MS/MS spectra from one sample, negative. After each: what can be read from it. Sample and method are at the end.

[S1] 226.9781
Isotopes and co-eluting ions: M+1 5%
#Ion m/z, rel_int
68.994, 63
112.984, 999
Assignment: Reads as inorganic or metal-containing ion. A better scan would help confirm this. It comes off at 17.7 min. Collision energy 21.5.

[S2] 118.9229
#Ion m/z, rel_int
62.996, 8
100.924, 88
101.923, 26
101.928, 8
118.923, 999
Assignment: Reads as inorganic or metal-containing ion. It comes off at 17.7 min. Collision energy 21.5.

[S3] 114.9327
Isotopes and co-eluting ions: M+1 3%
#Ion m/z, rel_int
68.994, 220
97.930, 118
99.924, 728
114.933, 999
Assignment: Reads as inorganic or metal-containing ion. A better scan would help confirm this. It comes off at 17.7 min. Collision energy 21.5.

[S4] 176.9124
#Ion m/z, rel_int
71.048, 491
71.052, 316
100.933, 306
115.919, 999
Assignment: Reads as inorganic or metal-containing ion. It comes off at 17.7 min. Collision energy 21.5.

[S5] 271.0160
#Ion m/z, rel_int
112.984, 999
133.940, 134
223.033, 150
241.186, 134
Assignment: Reads as inorganic or metal-containing ion. It comes off at 17.7 min. Collision energy 21.5.

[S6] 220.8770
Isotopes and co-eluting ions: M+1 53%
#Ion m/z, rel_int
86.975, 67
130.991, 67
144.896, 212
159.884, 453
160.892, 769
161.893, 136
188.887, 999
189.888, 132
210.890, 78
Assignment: Reads as inorganic or metal-containing ion. It comes off at 17.7 min. Collision energy 21.5.

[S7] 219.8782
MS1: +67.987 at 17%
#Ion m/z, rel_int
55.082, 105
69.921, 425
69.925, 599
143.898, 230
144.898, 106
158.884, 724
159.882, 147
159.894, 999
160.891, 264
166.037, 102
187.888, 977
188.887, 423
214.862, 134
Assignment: Reads as inorganic or metal-containing ion. It comes off at 17.7 min. Collision energy 21.5.

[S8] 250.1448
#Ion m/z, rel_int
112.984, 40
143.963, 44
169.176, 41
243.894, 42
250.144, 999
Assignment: Reads as inorganic or metal-containing ion. A better scan would help confirm this. It comes off at 17.7 min. Collision energy 21.5.

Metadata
Species: Solanum lycopersicum
Mass spectrometer: Thermo Q Exactive Plus Orbitrap
Preparation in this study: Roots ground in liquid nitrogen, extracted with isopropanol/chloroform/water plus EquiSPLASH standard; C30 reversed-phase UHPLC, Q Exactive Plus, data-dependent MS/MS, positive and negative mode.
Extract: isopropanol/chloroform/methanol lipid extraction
Strain: Moneymaker
Material: roots
Treatment: control (no waterlogging)
Method: C30 reversed phase, negative mode
Dataset: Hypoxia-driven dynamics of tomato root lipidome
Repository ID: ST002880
